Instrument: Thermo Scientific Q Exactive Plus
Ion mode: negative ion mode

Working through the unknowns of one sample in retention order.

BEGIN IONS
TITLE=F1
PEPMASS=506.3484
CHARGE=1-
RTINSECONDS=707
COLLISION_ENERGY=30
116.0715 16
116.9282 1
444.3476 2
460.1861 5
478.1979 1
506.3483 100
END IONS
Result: [M-H]- of C29H49NO6; probably Val-CA, CC(C)C(NC(=O)CCC(C)C1CCC2C3C(O)CC4CC(O)CCC4(C)C3CC(O)C12C)C(=O)O or a near isomer. Class: Steroids and steroid derivatives. Confidence 0.87.
Assigned peaks: m/z 116.0715 C5H10NO2-; m/z 444.3476 C28H46NO3- loss of CH2O3; m/z 506.3483 C29H48NO6- (precursor)
Chance of each structure for C29H49NO6 [M-H]-: Val-CA, CC(C)C(NC(=O)CCC(C)C1CCC2C3C(O)CC4CC(O)CCC4(C)C3CC(O)C12C)C(=O)O (0.08); CC(C)C(NC(=O)CCC(C)C1C(O)CC2C3C(O)CC4CC(O)CCC4(C)C3CCC21C)C(=O)O (in silico) (0.03); other (0.89)

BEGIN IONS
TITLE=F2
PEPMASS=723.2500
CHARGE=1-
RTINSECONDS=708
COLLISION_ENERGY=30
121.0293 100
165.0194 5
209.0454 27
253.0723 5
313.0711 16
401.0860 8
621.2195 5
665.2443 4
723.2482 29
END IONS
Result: C34H43O17-; most likely C34H44O17 as [M-H]-. No structure assigned. Confidence 0.75.
Assigned peaks: m/z 121.0293 C7H5O2-; m/z 165.0194 C8H5O4-; m/z 209.0454 C10H9O5-; m/z 253.0723 C12H13O6-; m/z 313.0711 C17H13O6-; m/z 401.0860 C20H17O9-; m/z 621.2195 C30H37O14-; m/z 665.2443 C32H41O15- loss of C2H2O2; m/z 723.2482 C34H43O17- (precursor)

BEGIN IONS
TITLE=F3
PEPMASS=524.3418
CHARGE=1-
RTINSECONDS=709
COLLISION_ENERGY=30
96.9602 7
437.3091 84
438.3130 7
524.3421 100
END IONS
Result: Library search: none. Ranked ion formulas (unconfirmed): C29H50NO5S- 0.39.

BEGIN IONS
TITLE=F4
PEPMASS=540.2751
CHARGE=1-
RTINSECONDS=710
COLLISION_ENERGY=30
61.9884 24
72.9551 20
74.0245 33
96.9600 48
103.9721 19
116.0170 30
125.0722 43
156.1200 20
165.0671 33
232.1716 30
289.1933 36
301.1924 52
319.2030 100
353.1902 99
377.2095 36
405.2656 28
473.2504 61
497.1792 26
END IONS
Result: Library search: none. Formula: undetermined.

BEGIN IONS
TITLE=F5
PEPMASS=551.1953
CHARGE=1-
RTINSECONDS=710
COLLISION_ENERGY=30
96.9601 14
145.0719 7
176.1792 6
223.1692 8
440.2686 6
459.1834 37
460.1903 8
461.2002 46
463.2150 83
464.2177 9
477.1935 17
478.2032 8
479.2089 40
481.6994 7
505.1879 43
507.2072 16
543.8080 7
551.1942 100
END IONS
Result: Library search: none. Formula: undetermined. Losses from the precursor: CH2O2 to 505.1879, C2H2O3 to 477.1935.

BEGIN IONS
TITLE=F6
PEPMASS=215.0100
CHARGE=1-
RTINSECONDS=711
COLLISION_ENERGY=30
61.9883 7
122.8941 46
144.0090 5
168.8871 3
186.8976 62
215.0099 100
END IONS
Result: Likely inorganic or metal-containing ion. Confidence 0.80.

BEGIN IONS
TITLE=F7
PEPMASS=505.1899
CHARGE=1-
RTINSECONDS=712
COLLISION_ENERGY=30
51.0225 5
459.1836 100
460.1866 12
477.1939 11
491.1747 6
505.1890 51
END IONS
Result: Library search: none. Ranked ion formulas (unconfirmed): C27H26FN4O5- 0.25; C29H30ClN2O4- 0.08. Losses from the precursor: CO to 477.1939, CH2O2 to 459.1836.

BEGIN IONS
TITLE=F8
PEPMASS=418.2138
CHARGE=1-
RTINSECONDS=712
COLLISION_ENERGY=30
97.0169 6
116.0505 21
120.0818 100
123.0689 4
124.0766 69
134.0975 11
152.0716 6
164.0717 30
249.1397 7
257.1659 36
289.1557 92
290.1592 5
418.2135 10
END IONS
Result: C25H28N3O3-; most likely C25H29N3O3 as [M-H]-. No structure assigned. Confidence 0.86.
Assigned peaks: m/z 116.0505 C8H6N-; m/z 120.0818 C8H10N-; m/z 124.0766 C7H10NO-; m/z 134.0975 C9H12N-; m/z 152.0716 C8H10NO2-; m/z 164.0717 C9H10NO2-; m/z 249.1397 C17H17N2-; m/z 257.1659 C16H21N2O-; m/z 289.1557 C16H21N2O3-; m/z 418.2135 C25H28N3O3- (precursor)

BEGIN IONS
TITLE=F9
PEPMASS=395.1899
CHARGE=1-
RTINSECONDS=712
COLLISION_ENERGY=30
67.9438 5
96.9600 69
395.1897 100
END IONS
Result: Likely pregnenolone sulfate, CC(=O)C1CCC2C3CC=C4CC(OS(=O)(=O)O)CCC4(C)C3CCC12C (C21H32O5S, [M-H]-). Class: Steroids and steroid derivatives. Confidence 0.75.
Assigned peaks: m/z 96.9600 HO4S- hydrogen sulfate; m/z 395.1897 C21H31O5S- (precursor)
Chance of each structure for C21H32O5S [M-H]-: pregnenolone sulfate, CC(=O)C1CCC2C3CC=C4CC(OS(=O)(=O)O)CCC4(C)C3CCC12C (0.75); other (0.25)

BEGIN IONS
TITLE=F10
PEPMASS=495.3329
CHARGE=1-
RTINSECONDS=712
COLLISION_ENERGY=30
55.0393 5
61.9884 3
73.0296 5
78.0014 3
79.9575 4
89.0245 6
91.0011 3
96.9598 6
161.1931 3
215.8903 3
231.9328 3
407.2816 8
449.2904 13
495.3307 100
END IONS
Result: Best ion formula, uncertain: C28H47O7-. This scan alone may not settle the call.

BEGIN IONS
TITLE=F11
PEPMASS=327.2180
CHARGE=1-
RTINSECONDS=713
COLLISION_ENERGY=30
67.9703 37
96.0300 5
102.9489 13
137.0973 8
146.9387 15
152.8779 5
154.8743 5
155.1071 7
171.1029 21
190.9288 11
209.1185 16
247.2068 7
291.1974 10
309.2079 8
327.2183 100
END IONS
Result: Composition C18H31O5-; not identified further.

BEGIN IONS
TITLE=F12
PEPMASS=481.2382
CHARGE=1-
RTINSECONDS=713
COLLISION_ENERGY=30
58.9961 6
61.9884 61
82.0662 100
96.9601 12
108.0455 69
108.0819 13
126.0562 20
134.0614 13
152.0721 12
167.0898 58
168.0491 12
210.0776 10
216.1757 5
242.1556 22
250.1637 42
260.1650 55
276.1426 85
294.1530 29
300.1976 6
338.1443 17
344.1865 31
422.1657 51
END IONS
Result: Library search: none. Ranked ion formulas (unconfirmed): C24H37N2O6S- 0.65. If C24H37N2O6S-: peaks explained: 422.1657 C21H28NO6S-, 344.1865 C20H26NO4-, 338.1443 C17H24NO4S-, 300.1976 C19H26NO2-, 294.1530 C16H24NO2S-, 276.1426 C16H22NOS-, 260.1650 C16H22NO2-, 250.1637 C15H24NS-, 242.1556 C16H20NO-, 216.1757 C15H22N-, 210.0776 C10H12NO4-, 168.0491 C8H10NOS-, 167.0898 C10H15S-, 152.0721 C8H10NO2-, 134.0614 C8H8NO-, 126.0562 C6H8NO2-, 108.0819 C7H10N-, 108.0455 C6H6NO-, 96.9601 HO4S-, 82.0662 C5H8N-, 58.9961 C2H3S-. Losses from the precursor: C3H9N to 422.1657.

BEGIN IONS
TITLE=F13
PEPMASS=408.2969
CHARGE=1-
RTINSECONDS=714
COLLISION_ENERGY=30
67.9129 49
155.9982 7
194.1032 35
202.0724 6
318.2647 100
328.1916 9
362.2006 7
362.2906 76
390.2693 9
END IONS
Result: Best ion formula, uncertain: C20H42NO7-. This scan alone may not settle the call. Confidence 0.72.
Assigned peaks: m/z 194.1032 C7H16NO5-; m/z 202.0724 C8H12NO5-; m/z 318.2647 C17H36NO4- loss of C3H6O3; m/z 362.2906 C19H40NO5- loss of CH2O2

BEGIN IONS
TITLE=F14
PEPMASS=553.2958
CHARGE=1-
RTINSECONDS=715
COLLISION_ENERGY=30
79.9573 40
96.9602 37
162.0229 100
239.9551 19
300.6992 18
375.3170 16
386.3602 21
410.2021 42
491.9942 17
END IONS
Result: Best ion formula, uncertain: C30H46ClO7-. This ion alone may not settle the call. The spectrum may be mixed.

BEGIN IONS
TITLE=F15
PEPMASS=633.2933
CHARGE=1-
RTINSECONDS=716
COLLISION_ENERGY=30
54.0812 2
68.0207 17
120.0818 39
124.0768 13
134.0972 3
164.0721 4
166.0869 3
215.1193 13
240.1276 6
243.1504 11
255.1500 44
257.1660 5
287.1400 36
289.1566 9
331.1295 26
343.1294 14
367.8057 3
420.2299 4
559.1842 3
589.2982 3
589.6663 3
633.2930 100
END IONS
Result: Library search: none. Ranked ion formulas (unconfirmed): C34H41N4O8- 0.08.
